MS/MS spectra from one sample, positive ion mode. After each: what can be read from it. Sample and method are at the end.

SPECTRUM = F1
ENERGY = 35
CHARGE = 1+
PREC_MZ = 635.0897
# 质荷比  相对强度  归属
221.102  74
231.141  35
259.038  114
277.034  999  C13H9O7+
296.934  30
303.105  170
307.136  30
315.051  101  C16H11O7+
321.088  166  C23H13O2+
395.219  30
397.373  73
415.303  48
473.186  28
474.353  55
598.935  63
603.328  65
617.016  313
Assignment: Tentatively Corilagin, O=C(OC1OC2COC(=O)c3cc(O)c(O)c(O)c3-c3c(cc(O)c(O)c3O)C(=O)OC(C2O)C1O)c1cc(O)c(O)c(O)c1 or a related isomer (C27H22O18, [M+H]+). (p = 0.55). tR 20.7 min.
Ranked candidates for C27H22O18 [M+H]+: 34% Corilagin, O=C(OC1OC2COC(=O)c3cc(O)c(O)c(O)c3-c3c(cc(O)c(O)c3O)C(=O)OC(C2O)C1O)c1cc(O)c(O)c(O)c1; 5% Strictinin, O=C(OC1OC2COC(=O)c3cc(O)c(O)c(O)c3-c3c(cc(O)c(O)c3O)C(=O)OC2C(O)C1O)c1cc(O)c(O)c(O)c1; 61% something else

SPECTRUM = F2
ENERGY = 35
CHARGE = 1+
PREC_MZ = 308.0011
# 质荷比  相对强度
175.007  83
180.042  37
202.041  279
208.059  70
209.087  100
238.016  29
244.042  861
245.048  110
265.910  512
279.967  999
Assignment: Reads as inorganic or metal-containing ion. (p = 0.80). tR 19.4 min.

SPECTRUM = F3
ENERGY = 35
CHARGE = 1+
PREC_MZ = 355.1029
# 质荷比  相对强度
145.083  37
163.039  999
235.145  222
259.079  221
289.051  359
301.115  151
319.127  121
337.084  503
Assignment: Tentative composition C16H19O9+. Much of the strong signal is not assigned to this ion. tR 24.2 min.

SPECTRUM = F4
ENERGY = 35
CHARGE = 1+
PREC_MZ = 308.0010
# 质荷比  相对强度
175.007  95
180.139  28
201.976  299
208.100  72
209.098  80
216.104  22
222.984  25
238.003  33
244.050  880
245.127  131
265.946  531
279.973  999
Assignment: Reads as inorganic or metal-containing ion. A better scan would help confirm this. (p = 0.78). tR 19.3 min.

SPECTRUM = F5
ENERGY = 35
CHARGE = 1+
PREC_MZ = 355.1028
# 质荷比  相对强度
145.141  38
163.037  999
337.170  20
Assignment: Tentative composition C16H19O9+. Much of the strong signal is not assigned to this ion. tR 24.0 min.

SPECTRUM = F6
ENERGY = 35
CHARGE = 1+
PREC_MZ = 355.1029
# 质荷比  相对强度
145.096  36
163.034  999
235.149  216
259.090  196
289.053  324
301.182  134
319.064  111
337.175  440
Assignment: Tentative composition C16H19O9+. Much of the strong signal is not assigned to this ion. tR 24.3 min.

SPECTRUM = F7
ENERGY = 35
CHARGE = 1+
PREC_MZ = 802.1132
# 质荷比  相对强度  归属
231.055  31
259.066  106
277.041  999  C6H13O12+
303.102  580  C20H15O3+
320.940  195  CH5O19+
429.023  22
447.049  38
465.023  410
482.348  41
483.033  142
736.527  23
766.842  551
784.053  122
784.889  241
Assignment: Tentative composition C34H28NO22+. (p = 0.63). tR 21.3 min.
Ranked candidates for C34H24O22 [M+NH4]+: 32% Pedunculagin, O=C1OCC2OC(O)C3OC(=O)c4cc(O)c(O)c(O)c4-c4c(cc(O)c(O)c4O)C(=O)OC3C2OC(=O)c2cc(O)c(O)c(O)c2-c2c1cc(O)c(O)c2O; 68% something else

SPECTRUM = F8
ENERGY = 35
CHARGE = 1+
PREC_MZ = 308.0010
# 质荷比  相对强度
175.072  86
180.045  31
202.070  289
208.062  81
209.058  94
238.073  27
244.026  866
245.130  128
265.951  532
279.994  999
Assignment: Reads as inorganic or metal-containing ion. A better scan would help confirm this. (p = 0.78). tR 19.5 min.

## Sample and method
Study organism: Eucalyptus camaldulensis
Acquired on: LTQ-FT (Thermo Fisher Scientific)
Sample metadata: tissue: leaf; isolate: KDRI2022_SE32_EC0001; organism: Eucalyptus camaldulensis
Data set: Eucalyptus camaldulensis leaf metabolite analysis
